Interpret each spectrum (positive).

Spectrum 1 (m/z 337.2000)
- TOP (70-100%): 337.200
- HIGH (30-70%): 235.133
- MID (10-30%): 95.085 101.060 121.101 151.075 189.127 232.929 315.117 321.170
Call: Fragments: 321.170 C18H25O5+, 235.133 C14H19O3+, 189.127 C13H17O+, 151.075 C9H11O2+. Best ion formula, uncertain: C19H29O5+. Estimated probability 0.84. Retention time: 439 s.

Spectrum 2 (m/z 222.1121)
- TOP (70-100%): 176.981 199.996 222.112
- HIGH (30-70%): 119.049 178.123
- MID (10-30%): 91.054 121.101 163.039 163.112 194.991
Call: Precursor loses CO2 to 178.123, C3H9N to 163.039. Peaks explained: 178.123 C11H16NO+, 119.049 C8H7O+. Best ion formula, uncertain: C12H16NO3+. Estimated probability 0.79. Retention time: 427 s.

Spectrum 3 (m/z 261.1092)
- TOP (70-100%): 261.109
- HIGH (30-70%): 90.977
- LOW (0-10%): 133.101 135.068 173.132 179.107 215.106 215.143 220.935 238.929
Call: Best ion formula, uncertain: C13H18NaO4+. Another ion of the same compound would help confirm this. Retention time: 439 s.

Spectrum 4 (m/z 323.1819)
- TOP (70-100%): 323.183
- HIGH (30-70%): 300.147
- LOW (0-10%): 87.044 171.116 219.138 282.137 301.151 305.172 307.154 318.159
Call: Precursor loses H2O to 305.172. Ion formula C16H28NaO5+; adduct and structure open. Another ion of the same compound would help confirm this. Retention time: 444 s.

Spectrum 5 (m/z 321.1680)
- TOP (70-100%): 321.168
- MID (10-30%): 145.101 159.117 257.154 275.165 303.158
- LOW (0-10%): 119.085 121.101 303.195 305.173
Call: Precursor loses H2O to 303.158, C6H10O5 to 159.117. Peaks explained: 303.158 C18H23O4+, 275.165 C17H23O3+, 257.154 C17H21O2+, 159.117 C12H15+, 145.101 C11H13+, 121.101 C9H13+. Best ion formula, uncertain: C18H25O5+. Estimated probability 0.84. Retention time: 446 s.

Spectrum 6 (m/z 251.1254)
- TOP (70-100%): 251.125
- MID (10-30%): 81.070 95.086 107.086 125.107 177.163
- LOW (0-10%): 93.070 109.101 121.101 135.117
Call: Fragments: 107.086 C8H11+, 95.086 C7H11+, 81.070 C6H9+. Likely formula C12H20O4 ([M+Na]+, ion C12H20NaO4+). Estimated probability 0.83. Retention time: 445 s.

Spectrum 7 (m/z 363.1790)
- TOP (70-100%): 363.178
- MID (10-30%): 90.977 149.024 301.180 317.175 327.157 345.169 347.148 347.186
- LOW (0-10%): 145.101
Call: Precursor loses H2O to 345.169, 2 H2O to 327.157, CH2O2 to 317.175. Peaks explained: 347.148 C19H23O6+, 345.169 C20H25O5+, 301.180 C19H25O3+, 149.024 C8H5O3+. Likely formula C20H26O6 ([M+H]+, ion C20H27O6+). Estimated probability 0.83. Retention time: 426 s.

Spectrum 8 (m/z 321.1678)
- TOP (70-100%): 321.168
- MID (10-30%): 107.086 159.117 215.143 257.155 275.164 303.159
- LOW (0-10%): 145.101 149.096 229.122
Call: Precursor loses H2O to 303.159, CH2O2 to 275.164, C6H10O5 to 159.117. Main product ions: 303.159 C18H23O4+, 275.164 C17H23O3+. Best ion formula, uncertain: C18H25O5+. Estimated probability 0.58. Retention time: 432 s.

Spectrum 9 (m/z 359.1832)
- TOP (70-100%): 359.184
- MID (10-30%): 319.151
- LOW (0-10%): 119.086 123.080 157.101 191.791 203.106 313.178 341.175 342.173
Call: Precursor loses CH2O2 to 313.178. Best ion formula, uncertain: C21H27O5+. This scan alone may not settle the call. Estimated probability 0.78. Retention time: 428 s.
Ranked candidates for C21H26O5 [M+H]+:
- C=C1OCC2=C1CCC1(C)C2CC2OC23C(O)C2(C(C)C)OC2C2OC213 13%
- CC(C)C12OC1C1OC13C1(C)CCC4=C(COC4=O)C1CC1OC13C2C 6%
- CC1CC2(C)C(CC3OC34C(=O)C(C(C)C)CC3OC324)C2=C1C(=O)OC2 5%
- CC(C)C12OC1C1OC13C1(C)CCC4=C(COC4=O)C1CC1CC13C2O 3%
- not listed 73%

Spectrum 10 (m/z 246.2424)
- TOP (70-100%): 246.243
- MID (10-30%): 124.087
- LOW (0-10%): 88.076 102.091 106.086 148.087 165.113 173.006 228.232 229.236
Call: Precursor loses H2O to 228.232. Ion formula C14H32NO2+; adduct and structure open. Retention time: 434 s.

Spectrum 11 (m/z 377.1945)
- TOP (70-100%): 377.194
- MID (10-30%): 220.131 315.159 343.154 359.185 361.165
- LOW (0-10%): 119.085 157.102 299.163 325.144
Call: Precursor loses H2O to 359.185. Assigned ions: 361.165 C20H25O6+, 359.185 C21H27O5+, 343.154 C20H23O5+, 325.144 C20H21O4+, 315.159 C19H23O4+, 119.085 C9H11+. Likely formula C21H28O6 ([M+H]+, ion C21H29O6+). Estimated probability 0.84. Retention time: 429 s.
Ranked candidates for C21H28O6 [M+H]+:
- picrasin B, COC1=C(C)C2CC(=O)OC3CC4C(C)CC(O)C(=O)C4(C)C(C1=O)C32C 17%
- not listed 83%

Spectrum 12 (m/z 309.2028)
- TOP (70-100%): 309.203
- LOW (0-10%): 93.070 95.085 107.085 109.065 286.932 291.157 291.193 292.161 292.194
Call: Precursor loses H2O to 291.193. By mass alone: 107.085 C8H11+, 95.085 C7H11+, 93.070 C7H9+. Retention time: 448 s.

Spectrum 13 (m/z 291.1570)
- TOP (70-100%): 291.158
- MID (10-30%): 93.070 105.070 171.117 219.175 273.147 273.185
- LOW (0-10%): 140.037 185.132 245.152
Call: Precursor loses H2O to 273.147, CH2O2 to 245.152. Main product ions: 273.147 C17H21O3+, 219.175 C15H23O+, 185.132 C14H17+, 171.117 C13H15+, 105.070 C8H9+, 93.070 C7H9+. Best ion formula, uncertain: C17H23O4+. Estimated probability 0.60. Retention time: 429 s.

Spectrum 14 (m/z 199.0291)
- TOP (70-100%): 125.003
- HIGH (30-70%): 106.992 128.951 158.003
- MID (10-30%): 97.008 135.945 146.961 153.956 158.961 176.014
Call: Likely inorganic or metal-containing ion. This scan alone may not settle the call. Estimated probability 0.78. Retention time: 437 s.

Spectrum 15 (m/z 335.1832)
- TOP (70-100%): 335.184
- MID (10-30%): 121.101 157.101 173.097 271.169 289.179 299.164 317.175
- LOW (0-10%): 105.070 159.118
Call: Precursor loses 2 H2O to 299.164, CH2O2 to 289.179, CH2O2 + H2O to 271.169. Fragment formulas: 317.175 C19H25O4+, 289.179 C18H25O3+. Best ion formula, uncertain: C19H27O5+. Estimated probability 0.65. Retention time: 432 s.

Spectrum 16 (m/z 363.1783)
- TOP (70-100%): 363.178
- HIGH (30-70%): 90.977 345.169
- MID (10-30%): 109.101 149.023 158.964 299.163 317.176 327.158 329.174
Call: Precursor loses H2O to 345.169, 2 H2O to 327.158, CH2O2 + H2O to 299.163. Assigned ions: 345.169 C20H25O5+, 327.158 C20H23O4+, 299.163 C19H23O3+, 149.023 C8H5O3+. Best ion formula, uncertain: C20H27O6+. Estimated probability 0.83. Retention time: 432 s.

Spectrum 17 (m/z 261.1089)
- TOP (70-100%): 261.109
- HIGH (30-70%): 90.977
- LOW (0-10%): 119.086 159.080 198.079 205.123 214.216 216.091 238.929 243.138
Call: Best ion formula, uncertain: C13H18NaO4+. Another ion of the same compound would help confirm this. Retention time: 445 s.

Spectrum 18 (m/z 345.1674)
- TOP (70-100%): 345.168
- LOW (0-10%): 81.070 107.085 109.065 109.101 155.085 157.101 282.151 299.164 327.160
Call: Precursor loses CH2O2 to 299.164. Ion formula C20H25O5+; adduct and structure open. This scan alone may not settle the call. Estimated probability 0.95. Retention time: 428 s.
Ranked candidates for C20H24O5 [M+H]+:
- CC(C)C1CC2OC23C2(C)CCC4=C(COC4=O)C2CC2OC23C1=O 6%
- CC1CC2(C)C(CC3OC34C(C)C3(C)OC3C3OC324)C2=C1C(=O)OC2 5%
- Eriocalyxin A, CC1C(=O)C23CC1CCC2C1(COC3=O)C(=O)C=CC(C)(C)C1C=O 4%
- not listed 85%

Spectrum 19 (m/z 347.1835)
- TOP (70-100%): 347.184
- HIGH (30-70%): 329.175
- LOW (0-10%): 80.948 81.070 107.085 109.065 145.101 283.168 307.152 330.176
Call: Precursor loses CH2O2 + H2O to 283.168. Assigned ions: 329.175 C20H25O4+, 283.168 C19H23O2+, 145.101 C11H13+, 107.085 C8H11+. Best ion formula, uncertain: C20H27O5+. Estimated probability 0.88. Retention time: 440 s.

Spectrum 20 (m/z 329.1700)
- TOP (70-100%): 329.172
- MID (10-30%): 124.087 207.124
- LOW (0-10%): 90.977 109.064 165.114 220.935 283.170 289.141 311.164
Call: Best ion formula, uncertain: C18H26NaO4+. Another ion of the same compound would help confirm this. Estimated probability 0.87. Retention time: 427 s.

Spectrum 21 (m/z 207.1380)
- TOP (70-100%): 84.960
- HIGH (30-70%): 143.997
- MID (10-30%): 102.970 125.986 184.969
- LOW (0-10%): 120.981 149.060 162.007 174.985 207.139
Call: Ion formula C13H19O2+; adduct and structure open. This scan alone may not settle the call. Some main peaks are unassigned, so the spectrum may be mixed. Retention time: 440 s.

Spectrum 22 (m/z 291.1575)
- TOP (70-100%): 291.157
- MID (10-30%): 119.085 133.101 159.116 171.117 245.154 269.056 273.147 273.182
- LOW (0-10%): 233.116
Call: Precursor loses H2O to 273.147, CH2O2 to 245.154, C5H8O4 to 159.116. Ion formula C17H23O4+; adduct and structure open. This scan alone may not settle the call. Estimated probability 0.93. Retention time: 435 s.

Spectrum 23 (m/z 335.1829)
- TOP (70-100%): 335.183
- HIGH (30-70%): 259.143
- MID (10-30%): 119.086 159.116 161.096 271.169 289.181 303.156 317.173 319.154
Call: Precursor loses H2O to 317.173, CH4O to 303.156, CH2O2 + H2O to 271.169. Ion formula C19H27O5+; adduct and structure open. This scan alone may not settle the call. Estimated probability 0.91. Retention time: 446 s.

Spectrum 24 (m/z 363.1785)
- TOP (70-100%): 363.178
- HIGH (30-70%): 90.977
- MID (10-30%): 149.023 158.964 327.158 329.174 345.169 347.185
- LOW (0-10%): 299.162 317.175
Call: Precursor loses H2O to 345.169, 2 H2O to 327.158, CH2O2 to 317.175, CH2O2 + H2O to 299.162. Fragments: 345.169 C20H25O5+, 149.023 C8H5O3+. Best ion formula, uncertain: C20H27O6+. Estimated probability 0.84. Retention time: 448 s.

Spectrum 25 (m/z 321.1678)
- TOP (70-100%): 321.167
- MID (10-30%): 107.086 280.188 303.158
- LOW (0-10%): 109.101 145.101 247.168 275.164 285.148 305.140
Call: Precursor loses H2O to 303.158, 2 H2O to 285.148, CH2O2 to 275.164, C2H2O3 to 247.168. Likely formula C18H24O5 ([M+H]+, ion C18H25O5+). This scan alone may not settle the call. Estimated probability 0.75. Retention time: 427 s.

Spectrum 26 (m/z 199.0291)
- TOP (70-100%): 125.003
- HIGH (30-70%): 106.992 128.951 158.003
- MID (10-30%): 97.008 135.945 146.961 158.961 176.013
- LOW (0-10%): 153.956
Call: Likely inorganic or metal-containing ion. This scan alone may not settle the call. Estimated probability 0.76. Retention time: 432 s.

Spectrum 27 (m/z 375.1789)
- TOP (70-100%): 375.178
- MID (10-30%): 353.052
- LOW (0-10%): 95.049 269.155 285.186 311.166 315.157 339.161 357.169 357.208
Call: Precursor loses H2O to 357.169, C2H4O2 to 315.157. Fragments: 339.161 C21H23O4+, 269.155 C18H21O2+. Best ion formula, uncertain: C21H27O6+. Estimated probability 0.81. Retention time: 433 s.
Ranked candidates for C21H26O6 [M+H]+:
- 3',4-O-Dimethylcedrusin, COc1ccc(C2Oc3c(OC)cc(CCCO)cc3C2CO)cc1OC 14%
- COC1CCC2C3(C)CC(c4ccoc4)OC(=O)C3CC3OC(=O)C1C32C 8%
- not listed 78%

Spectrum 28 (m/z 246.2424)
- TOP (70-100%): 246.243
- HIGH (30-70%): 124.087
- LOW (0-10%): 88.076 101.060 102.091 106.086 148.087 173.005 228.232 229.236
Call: Precursor loses H2O to 228.232. Ion formula C14H32NO2+; adduct and structure open. Retention time: 429 s.

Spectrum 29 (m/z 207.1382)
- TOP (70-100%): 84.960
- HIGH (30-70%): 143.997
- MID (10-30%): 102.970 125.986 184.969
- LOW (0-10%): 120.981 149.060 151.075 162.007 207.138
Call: Best ion formula, uncertain: C13H19O2+. This scan alone may not settle the call. Some main peaks are unassigned, so the spectrum may be mixed. Retention time: 447 s.

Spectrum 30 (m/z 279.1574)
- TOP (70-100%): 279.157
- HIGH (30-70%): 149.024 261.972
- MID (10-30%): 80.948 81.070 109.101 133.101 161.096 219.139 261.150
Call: Precursor loses C6H10O4 to 133.101. By mass alone: 133.101 C10H13+, 109.101 C8H13+, 81.070 C6H9+. Retention time: 438 s.

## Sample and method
Source given for the study: environmental samples
MS platform: Q Exactive
Preparation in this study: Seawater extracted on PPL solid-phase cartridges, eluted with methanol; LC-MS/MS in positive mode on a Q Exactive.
Extract: PPL solid-phase extraction
Material: seawater dissolved organic matter
Method: positive mode
Title: Marine DOM Hawaii K-Bay Survey
